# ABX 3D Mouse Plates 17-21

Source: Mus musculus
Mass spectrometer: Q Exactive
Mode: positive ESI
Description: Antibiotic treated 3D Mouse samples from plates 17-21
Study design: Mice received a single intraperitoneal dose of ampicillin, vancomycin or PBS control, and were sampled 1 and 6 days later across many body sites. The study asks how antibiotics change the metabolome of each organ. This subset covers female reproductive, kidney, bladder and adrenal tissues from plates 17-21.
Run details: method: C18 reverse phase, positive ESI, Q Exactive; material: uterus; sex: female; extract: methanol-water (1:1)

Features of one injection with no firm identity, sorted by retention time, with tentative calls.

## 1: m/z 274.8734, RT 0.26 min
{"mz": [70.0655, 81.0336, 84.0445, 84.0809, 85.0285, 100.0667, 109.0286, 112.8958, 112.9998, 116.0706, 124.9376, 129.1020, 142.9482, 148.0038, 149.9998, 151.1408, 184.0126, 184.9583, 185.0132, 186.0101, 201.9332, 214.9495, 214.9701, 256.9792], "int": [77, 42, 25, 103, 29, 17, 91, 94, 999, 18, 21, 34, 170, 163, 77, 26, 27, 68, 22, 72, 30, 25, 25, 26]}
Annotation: Fragments with one fitting formula: 70.0655 C4H8N+.

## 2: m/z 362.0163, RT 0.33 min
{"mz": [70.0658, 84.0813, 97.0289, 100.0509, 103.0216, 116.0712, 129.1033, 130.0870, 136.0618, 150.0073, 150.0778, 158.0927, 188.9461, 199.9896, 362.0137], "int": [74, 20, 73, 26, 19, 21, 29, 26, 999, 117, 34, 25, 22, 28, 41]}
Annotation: Candidate ion formulas, none certain: C11H7F3N5O4S+ (64% of fragment height). Fragments with one fitting formula: 136.0618 C5H6N5+, 97.0289 C5H5O2+, 70.0658 C4H8N+. Commonly read as 136.0618 (protonated adenine), though other structures fit.

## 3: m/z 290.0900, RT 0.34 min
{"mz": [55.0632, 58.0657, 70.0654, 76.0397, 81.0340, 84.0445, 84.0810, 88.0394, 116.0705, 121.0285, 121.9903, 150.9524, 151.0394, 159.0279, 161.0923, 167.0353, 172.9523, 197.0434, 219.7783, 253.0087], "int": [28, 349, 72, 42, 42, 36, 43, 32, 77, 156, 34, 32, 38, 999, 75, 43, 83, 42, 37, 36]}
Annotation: Fragments with one fitting formula: 161.0923 C6H13N2O3+, 116.0705 C5H10NO2+, 70.0654 C4H8N+, 58.0657 C3H8N+.
